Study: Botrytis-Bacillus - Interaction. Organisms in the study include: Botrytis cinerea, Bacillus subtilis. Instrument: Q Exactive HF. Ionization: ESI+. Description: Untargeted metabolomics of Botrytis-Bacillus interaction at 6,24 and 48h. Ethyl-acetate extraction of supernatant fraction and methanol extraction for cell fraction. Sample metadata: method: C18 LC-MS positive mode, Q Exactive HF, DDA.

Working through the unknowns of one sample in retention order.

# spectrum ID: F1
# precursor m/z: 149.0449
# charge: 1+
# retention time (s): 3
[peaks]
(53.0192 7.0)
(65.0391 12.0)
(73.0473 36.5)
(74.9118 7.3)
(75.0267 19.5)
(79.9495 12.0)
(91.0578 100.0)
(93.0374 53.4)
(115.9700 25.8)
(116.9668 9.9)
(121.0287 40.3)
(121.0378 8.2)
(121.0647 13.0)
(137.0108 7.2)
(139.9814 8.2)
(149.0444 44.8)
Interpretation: Unassigned.

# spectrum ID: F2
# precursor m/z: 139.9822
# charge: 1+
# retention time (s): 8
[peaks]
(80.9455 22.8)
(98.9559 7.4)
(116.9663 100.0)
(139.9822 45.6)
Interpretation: Likely inorganic or metal-containing ion.

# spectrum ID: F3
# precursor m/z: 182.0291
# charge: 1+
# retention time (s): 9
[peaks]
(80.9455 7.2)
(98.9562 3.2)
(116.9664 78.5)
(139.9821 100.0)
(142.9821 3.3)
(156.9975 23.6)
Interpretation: Likely inorganic or metal-containing ion.

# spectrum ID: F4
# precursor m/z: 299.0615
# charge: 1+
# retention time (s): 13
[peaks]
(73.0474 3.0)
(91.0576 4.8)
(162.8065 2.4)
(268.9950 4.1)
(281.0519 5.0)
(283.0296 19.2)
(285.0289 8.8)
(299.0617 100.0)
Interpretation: Likely metal adduct ion.

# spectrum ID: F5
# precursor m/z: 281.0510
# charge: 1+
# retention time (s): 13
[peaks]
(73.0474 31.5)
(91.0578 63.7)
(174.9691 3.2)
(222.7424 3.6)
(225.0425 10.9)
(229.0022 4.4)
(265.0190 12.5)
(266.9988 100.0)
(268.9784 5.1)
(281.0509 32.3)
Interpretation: Likely siloxane background ion.

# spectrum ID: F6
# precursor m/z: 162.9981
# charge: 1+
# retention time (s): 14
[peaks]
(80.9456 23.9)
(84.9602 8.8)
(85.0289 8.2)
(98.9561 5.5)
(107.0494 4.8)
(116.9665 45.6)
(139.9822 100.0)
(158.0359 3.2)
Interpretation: Likely inorganic or metal-containing ion.

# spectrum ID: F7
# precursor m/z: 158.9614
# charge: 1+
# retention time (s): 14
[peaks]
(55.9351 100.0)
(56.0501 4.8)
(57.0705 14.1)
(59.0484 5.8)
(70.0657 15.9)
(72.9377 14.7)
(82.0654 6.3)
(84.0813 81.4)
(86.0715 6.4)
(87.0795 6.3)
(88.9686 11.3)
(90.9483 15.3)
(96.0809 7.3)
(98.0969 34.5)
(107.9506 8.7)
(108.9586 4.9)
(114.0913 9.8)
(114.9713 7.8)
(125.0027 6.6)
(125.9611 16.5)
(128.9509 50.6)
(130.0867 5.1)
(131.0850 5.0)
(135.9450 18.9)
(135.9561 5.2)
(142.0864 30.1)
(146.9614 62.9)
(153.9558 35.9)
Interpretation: Likely iron adduct ion: FeC3H5NO3+.

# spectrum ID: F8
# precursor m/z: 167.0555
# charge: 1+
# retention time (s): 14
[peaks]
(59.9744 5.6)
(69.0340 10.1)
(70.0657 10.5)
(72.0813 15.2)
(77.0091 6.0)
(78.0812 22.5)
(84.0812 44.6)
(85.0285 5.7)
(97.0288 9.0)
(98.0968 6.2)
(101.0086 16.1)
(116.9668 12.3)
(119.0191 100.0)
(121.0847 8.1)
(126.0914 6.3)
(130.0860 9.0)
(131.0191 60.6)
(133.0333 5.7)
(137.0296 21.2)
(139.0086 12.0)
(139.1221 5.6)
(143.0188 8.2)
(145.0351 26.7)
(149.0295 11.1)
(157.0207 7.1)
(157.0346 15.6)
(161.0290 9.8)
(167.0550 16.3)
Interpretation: Unknown.

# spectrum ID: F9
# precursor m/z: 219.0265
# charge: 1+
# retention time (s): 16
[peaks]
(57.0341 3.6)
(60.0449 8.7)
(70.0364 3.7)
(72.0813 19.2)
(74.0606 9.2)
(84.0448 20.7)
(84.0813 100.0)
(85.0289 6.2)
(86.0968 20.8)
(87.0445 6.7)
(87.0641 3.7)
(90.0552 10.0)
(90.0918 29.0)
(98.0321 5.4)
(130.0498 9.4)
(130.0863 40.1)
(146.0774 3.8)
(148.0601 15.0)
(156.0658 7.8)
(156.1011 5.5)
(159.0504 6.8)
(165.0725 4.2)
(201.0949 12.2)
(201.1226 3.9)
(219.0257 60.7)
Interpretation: Low-mass fragments fit 130.0498 C5H8NO3+, 90.0552 C3H8NO2+, 85.0289 C4H5O2+, 84.0448 C4H6NO+, 74.0606 C3H8NO+, 60.0449 C2H6NO+.

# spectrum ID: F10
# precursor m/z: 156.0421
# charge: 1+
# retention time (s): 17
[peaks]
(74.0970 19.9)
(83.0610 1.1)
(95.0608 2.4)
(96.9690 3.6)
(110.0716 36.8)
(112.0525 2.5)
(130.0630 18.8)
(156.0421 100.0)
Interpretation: Ion formula C8H7NNaO+; adduct and structure open. This ion alone may not settle the call.

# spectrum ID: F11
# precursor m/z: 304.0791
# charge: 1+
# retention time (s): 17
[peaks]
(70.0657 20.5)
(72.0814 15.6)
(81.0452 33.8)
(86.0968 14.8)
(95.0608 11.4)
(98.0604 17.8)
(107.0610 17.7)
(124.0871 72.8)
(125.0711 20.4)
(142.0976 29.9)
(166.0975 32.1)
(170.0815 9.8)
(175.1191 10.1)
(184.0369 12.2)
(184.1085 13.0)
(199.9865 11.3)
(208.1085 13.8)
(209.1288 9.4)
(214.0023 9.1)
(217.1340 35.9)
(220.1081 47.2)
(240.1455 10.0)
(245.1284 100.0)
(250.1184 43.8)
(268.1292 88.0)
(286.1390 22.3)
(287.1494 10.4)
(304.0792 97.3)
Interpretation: Best ion formula, uncertain: C13H15NNaO6+. This ion alone may not settle the call. Some main peaks are unassigned, so the spectrum may be mixed.

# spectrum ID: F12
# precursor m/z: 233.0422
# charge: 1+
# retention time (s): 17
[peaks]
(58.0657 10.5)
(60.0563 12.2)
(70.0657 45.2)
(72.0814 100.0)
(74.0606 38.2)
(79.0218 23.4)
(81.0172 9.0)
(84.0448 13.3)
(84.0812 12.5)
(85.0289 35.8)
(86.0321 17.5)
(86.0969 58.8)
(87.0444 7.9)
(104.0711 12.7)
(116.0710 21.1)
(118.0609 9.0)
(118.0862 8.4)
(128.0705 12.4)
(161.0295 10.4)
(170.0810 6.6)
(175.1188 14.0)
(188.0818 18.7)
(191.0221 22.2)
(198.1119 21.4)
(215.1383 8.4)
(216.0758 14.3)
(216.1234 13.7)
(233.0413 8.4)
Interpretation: Low-mass fragments fit 128.0705 C6H10NO2+, 116.0710 C5H10NO2+, 104.0711 C4H10NO2+, 87.0444 C4H7O2+, 85.0289 C4H5O2+, 84.0812 C5H10N+, 84.0448 C4H6NO+, 74.0606 C3H8NO+, 72.0814 C4H10N+.

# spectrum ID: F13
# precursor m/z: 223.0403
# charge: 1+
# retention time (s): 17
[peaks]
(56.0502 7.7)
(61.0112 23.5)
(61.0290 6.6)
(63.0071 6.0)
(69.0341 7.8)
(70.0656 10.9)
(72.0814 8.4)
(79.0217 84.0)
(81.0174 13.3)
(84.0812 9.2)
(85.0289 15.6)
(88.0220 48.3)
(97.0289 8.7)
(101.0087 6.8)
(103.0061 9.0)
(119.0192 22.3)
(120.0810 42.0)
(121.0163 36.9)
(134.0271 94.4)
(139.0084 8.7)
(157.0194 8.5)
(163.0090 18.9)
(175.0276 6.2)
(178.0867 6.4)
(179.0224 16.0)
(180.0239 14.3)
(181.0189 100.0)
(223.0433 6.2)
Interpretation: Low-mass fragments fit 97.0289 C5H5O2+, 85.0289 C4H5O2+, 84.0812 C5H10N+, 72.0814 C4H10N+, 70.0656 C4H8N+, 69.0341 C4H5O+.

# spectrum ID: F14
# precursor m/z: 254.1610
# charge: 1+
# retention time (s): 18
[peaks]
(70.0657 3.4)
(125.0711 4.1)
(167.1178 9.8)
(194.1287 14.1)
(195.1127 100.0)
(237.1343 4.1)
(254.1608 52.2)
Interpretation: Tentatively Verpacamide A, NC(N)=NCCCC1NC(=O)C2CCCN2C1=O or a related isomer (C11H19N5O2, [M+H]+). Class: Carboxylic acids and derivatives.
Peaks:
125.0711 C6H9N2O+
167.1178 C9H15N2O+
194.1287 C10H16N3O+
195.1127 C10H15N2O2+
237.1343 C11H17N4O2+
254.1608 precursor
Ranked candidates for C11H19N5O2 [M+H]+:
Verpacamide A, NC(N)=NCCCC1NC(=O)C2CCCN2C1=O, p=0.60
none of these, p=0.40

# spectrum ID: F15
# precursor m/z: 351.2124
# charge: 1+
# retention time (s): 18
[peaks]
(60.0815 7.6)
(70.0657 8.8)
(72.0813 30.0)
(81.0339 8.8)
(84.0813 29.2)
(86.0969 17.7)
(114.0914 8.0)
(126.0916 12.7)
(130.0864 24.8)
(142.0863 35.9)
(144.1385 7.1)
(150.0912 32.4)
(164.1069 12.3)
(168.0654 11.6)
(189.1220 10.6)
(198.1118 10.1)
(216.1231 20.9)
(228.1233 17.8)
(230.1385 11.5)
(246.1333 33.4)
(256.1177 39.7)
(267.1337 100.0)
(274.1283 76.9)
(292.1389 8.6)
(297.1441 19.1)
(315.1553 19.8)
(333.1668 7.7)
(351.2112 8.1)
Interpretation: Low-mass fragments fit 150.0912 C9H12NO+, 144.1385 C8H18NO+, 142.0863 C7H12NO2+, 130.0864 C6H12NO2+, 126.0916 C7H12NO+, 114.0914 C6H12NO+, 86.0969 C5H12N+, 84.0813 C5H10N+, 81.0339 C5H5O+, 72.0813 C4H10N+, 70.0657 C4H8N+. Ranked ion formulas (unconfirmed): C15H31N2O7+ 0.28.

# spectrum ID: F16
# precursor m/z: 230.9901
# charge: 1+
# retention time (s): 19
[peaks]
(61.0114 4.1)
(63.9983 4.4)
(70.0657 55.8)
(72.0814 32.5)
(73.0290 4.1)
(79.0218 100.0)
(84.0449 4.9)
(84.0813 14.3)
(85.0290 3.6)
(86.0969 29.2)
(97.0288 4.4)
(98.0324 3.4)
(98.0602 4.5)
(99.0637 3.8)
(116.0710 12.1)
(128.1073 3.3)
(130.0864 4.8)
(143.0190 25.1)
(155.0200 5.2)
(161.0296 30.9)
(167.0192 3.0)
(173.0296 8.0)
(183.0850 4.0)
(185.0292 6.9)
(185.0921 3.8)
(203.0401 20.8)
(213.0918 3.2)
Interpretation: Unassigned.

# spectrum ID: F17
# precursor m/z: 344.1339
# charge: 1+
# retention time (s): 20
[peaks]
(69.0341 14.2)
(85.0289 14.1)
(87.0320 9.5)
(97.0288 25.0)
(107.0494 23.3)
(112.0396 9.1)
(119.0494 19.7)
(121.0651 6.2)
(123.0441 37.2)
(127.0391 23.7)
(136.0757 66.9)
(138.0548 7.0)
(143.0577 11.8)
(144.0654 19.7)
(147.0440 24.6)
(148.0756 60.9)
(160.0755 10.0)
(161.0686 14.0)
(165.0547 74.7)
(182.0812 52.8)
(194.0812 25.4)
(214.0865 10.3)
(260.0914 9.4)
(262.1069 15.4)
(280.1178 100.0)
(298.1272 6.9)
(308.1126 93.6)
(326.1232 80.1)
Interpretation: Likely N-Fructosyl tyrosine, O=C(O)C(Cc1ccc(O)cc1)NCC1(O)OC(CO)C(O)C1O or a close isomer (C15H21NO8, [M+H]+). Class: Carboxylic acids and derivatives.
Peaks:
69.0341 C4H5O+
85.0289 C4H5O2+
97.0288 C5H5O2+
107.0494 C7H7O+
112.0396 C5H6NO2+
119.0494 C8H7O+
121.0651 C8H9O+
123.0441 C7H7O2+
127.0391 C6H7O3+
136.0757 C8H10NO+
138.0548 C7H8NO2+
144.0654 C6H10NO3+
147.0440 C9H7O2+
148.0756 C9H10NO+
160.0755 C10H10NO+
165.0547 C9H9O3+
182.0812 C9H12NO3+
194.0812 C10H12NO3+
214.0865 C13H12NO2+
260.0914 C14H14NO4+
262.1069 C14H16NO4+
280.1178 C14H18NO5+
308.1126 C15H18NO6+
326.1232 C15H20NO7+
Ranked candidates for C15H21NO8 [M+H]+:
N-(1-deoxy-fructopyranos-1-yl)-tyrosine betaine, O=C(O)C(Cc1ccc(O)cc1)NCC1(O)OCC(O)C(O)C1O, p=0.18
N-Fructosyl tyrosine, O=C(O)C(Cc1ccc(O)cc1)NCC1(O)OC(CO)C(O)C1O, p=0.17
O=C(O)C(Cc1ccc(O)cc1)NCC(=O)C(O)C(O)C(O)CO, p=0.03
none of these, p=0.62

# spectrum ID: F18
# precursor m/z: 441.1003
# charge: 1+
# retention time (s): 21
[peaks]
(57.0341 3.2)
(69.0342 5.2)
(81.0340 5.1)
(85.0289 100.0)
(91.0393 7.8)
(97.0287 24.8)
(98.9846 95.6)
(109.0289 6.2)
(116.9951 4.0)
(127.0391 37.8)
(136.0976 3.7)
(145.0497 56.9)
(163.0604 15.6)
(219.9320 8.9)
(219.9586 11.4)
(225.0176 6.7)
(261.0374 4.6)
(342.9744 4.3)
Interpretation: C12H26O15P+; most likely C12H25O15P as [M+H]+. No structure assigned.
Peaks:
69.0342 C4H5O+
81.0340 C5H5O+
85.0289 C4H5O2+
91.0393 C3H7O3+
97.0287 C5H5O2+
98.9846 H4O4P+
109.0289 C6H5O2+
127.0391 C6H7O3+
145.0497 C6H9O4+
163.0604 C6H11O5+
261.0374 C6H14O9P+

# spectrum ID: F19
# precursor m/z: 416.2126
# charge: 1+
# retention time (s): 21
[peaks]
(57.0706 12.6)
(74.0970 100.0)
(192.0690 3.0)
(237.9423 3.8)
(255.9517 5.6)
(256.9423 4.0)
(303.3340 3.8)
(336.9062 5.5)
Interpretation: Low-mass fragments fit 74.0970 C4H12N+. Ranked ion formulas (unconfirmed): C16H34NO11+ 0.12.
